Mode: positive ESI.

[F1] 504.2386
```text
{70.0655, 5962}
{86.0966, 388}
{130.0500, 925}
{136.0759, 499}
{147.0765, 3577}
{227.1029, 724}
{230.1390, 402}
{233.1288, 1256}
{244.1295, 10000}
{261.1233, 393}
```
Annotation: Ion formula probably C22H38N3O8S+. Another ion of the same compound would help confirm this. RT = 213 s

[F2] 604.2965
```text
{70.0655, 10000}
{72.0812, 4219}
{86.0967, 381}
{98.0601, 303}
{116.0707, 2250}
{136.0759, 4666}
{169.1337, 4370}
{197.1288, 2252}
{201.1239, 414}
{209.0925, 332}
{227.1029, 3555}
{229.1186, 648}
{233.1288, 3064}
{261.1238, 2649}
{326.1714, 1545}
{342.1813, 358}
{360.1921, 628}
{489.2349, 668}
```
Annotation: Fragments: 169.1337 C9H17N2O+, 136.0759 C8H10NO+, 70.0655 C4H8N+. Likely beta-casochemotide-1, CC(C)C(NC(=O)C1CCCN1C(=O)C(N)Cc1ccc(O)cc1)C(=O)NC(CCC(=O)O)C(=O)N1CCCC1C(=O)O or a close isomer (C29H41N5O9, [M+H]+). RT = 212 s.
Possible structures for C29H41N5O9 [M+H]+ (probability): 0.77 beta-casochemotide-1, CC(C)C(NC(=O)C1CCCN1C(=O)C(N)Cc1ccc(O)cc1)C(=O)NC(CCC(=O)O)C(=O)N1CCCC1C(=O)O | 0.23 none of these

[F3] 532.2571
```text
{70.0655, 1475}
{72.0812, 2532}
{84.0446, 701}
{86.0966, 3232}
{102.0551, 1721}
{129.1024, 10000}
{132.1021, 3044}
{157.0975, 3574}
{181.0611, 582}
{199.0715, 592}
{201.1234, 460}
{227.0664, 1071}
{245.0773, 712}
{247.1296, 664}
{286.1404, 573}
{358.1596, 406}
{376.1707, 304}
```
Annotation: Fragments with one fitting formula: 157.0975 C7H13N2O2+, 132.1021 C6H14NO2+, 129.1024 C6H13N2O+, 86.0966 C5H12N+, 72.0812 C4H10N+. Formula: undetermined. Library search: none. RT = 212 s

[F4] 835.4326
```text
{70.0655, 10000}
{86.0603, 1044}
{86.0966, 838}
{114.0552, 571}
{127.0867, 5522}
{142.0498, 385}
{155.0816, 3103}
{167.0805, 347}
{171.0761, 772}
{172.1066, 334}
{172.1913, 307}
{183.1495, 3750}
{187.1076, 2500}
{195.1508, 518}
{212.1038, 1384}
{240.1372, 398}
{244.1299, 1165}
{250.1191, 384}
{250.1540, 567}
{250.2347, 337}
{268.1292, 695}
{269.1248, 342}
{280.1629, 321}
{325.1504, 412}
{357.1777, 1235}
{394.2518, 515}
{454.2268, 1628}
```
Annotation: Ion C37H59N10O12+, likely [M+H]+ of C37H58N10O12; structure open. RT = 217 s

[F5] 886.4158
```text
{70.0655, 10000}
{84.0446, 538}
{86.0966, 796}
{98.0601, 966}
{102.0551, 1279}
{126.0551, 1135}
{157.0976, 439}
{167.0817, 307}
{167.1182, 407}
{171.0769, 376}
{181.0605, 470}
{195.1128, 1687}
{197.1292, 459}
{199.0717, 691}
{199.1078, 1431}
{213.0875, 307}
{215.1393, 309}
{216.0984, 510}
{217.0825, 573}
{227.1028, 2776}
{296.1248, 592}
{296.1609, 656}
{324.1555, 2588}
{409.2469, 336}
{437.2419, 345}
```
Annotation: Fragments with one fitting formula: 126.0551 C6H8NO2+, 102.0551 C4H8NO2+, 98.0601 C5H8NO+, 86.0966 C5H12N+, 70.0655 C4H8N+. Formula: undetermined. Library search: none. RT = 218 s

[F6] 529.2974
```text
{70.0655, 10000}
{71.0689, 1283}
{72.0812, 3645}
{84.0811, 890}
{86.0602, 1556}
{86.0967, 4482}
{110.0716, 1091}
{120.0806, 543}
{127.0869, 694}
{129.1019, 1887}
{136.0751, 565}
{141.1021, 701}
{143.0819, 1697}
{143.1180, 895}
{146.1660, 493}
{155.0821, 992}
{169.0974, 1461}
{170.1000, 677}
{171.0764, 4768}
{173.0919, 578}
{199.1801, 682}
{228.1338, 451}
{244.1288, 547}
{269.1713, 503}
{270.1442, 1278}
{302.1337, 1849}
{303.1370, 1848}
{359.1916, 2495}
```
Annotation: Ion C23H41N6O8+, likely [M+H]+ of C23H40N6O8; structure open. A better scan would help confirm this. RT = 210 s

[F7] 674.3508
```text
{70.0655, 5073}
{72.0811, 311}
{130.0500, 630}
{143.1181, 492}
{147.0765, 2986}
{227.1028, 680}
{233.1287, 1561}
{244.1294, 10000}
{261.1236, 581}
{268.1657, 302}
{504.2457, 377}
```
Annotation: Tentatively CC(N)C(=O)NC(C(=O)N1CCCC1C(=O)NC(Cc1ccc(O)cc1)C(=O)N1CCCC1C(=O)NC(CCC(N)=O)C(=O)O)C(C)C or a related isomer (C32H47N7O9, [M+H]+). RT = 212 s.
Possible structures for C32H47N7O9 [M+H]+ (probability): 0.56 CC(N)C(=O)NC(C(=O)N1CCCC1C(=O)NC(Cc1ccc(O)cc1)C(=O)N1CCCC1C(=O)NC(CCC(N)=O)C(=O)O)C(C)C | 0.44 none of these

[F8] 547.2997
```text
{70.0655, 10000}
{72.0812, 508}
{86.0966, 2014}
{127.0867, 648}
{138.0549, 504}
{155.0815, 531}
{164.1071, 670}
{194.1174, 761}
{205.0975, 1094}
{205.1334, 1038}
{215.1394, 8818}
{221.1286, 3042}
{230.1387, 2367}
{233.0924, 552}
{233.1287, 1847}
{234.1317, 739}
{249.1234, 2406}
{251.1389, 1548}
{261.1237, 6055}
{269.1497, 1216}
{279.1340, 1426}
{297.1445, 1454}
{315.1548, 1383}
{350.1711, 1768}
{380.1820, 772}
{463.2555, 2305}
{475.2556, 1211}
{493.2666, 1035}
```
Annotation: Precursor loses 3 H2O to 493.2666. Fragments with one fitting formula: 164.1071 C10H14NO+, 127.0867 C6H11N2O+, 86.0966 C5H12N+, 72.0812 C4H10N+, 70.0655 C4H8N+. Formula: undetermined. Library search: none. RT = 205 s

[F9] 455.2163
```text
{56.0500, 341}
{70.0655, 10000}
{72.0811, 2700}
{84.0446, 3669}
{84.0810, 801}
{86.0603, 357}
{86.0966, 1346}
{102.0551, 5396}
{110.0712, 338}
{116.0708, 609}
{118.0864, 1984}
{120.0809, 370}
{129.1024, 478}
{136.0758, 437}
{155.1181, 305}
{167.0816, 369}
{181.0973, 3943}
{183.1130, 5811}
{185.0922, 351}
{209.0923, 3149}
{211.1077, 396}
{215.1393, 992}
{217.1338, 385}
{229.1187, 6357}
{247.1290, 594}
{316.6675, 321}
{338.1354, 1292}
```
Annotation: Ion C20H31N4O8+, likely [M+H]+ of C20H30N4O8; structure open. Class: Polypeptides. RT = 222 s.
Possible structures for C20H32N4O9 [M+H-H2O]+ (probability): 0.10 CC(C)C(NC(=O)C(CCC(=O)O)NC(=O)C1CCCN1C(=O)C(N)CCC(=O)O)C(=O)O (in silico) | 0.90 none of these

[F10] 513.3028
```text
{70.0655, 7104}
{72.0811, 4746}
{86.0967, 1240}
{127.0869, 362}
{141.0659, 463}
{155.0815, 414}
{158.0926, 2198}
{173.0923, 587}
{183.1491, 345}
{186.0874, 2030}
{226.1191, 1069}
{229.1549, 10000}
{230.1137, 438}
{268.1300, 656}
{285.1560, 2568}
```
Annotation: Ion formula probably C23H41N6O7+. RT = 225 s

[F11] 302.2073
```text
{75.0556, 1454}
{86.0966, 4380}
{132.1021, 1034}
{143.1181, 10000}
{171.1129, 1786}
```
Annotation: Tentatively Gly-Leu-Ile, CCC(C)C(NC(=O)C(CC(C)C)NC(=O)CN)C(=O)O or a related isomer (C14H27N3O4, [M+H]+). RT = 211 s.
Possible structures for C14H27N3O4 [M+H]+ (probability): 0.17 Gly-Ile-Ile, CCC(C)C(NC(=O)C(NC(=O)CN)C(C)CC)C(=O)O | 0.05 Gly-Leu-Ile, CCC(C)C(NC(=O)C(CC(C)C)NC(=O)CN)C(=O)O | 0.04 Gly-Ile-Leu, CCC(C)C(NC(=O)CN)C(=O)NC(CC(C)C)C(=O)O | 0.74 none of these

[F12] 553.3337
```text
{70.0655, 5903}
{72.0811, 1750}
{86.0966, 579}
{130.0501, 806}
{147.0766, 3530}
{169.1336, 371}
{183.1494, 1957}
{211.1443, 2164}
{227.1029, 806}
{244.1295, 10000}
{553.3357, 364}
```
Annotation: Tentatively CC(C)CC(N)C(=O)N1CCCC1C(=O)NC(C(=O)N1CCCC1C(=O)NC(CCC(N)=O)C(=O)O)C(C)C or a related isomer (C26H44N6O7, [M+H]+). RT = 213 s.
Possible structures for C26H44N6O7 [M+H]+ (probability): 0.55 CC(C)CC(N)C(=O)N1CCCC1C(=O)NC(C(=O)N1CCCC1C(=O)NC(CCC(N)=O)C(=O)O)C(C)C | 0.45 none of these

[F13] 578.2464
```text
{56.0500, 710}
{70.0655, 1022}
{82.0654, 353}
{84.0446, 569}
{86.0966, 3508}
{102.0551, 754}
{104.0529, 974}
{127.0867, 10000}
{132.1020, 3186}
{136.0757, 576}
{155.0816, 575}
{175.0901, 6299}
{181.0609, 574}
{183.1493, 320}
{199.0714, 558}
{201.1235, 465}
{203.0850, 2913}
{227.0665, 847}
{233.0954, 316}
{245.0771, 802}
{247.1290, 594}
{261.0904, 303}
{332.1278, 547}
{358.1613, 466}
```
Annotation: Ion C23H40N5O10S+, likely [M+H]+ of C23H39N5O10S; structure open. A better scan would help confirm this. RT = 216 s

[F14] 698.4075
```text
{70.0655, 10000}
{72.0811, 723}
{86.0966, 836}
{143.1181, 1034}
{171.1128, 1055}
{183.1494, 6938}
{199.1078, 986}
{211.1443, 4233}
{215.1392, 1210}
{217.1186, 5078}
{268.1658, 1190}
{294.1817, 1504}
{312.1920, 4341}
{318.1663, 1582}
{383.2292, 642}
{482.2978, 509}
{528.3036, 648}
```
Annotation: Ion C32H56N7O10+, likely [M+H]+ of C32H55N7O10; structure open. RT = 222 s

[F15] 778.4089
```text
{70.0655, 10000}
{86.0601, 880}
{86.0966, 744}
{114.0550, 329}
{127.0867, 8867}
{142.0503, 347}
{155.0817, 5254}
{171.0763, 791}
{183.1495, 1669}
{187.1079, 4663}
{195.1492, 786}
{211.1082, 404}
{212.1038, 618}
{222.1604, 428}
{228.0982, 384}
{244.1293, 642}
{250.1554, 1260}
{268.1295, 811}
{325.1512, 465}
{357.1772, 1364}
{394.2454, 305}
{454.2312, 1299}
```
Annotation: Ion C35H56N9O11+, likely [M+H]+ of C35H55N9O11; structure open. RT = 219 s.
Possible structures for C35H55N9O11 [M+H]+ (probability): 0.11 CC(C)CC(NC(=O)C1CCCN1C(=O)CN)C(=O)NCC(=O)N1CCCC1C(=O)N1CC(O)CC1C(=O)NCC(=O)N1CCCC1C(=O)NC(C)C(=O)O (in silico) | 0.89 none of these

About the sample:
Acquired on: Q Exactive
Preparation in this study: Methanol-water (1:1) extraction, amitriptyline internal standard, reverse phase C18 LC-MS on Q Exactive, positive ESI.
Sample: extract: methanol-water (1:1); treatment: phloretin; method: C18 reverse phase, positive ESI, Q Exactive; medium: diluted BHI; time: 6 h; setting: anaerobic; run type: medium control
Data set: Bacteroides thetaiotaomicron
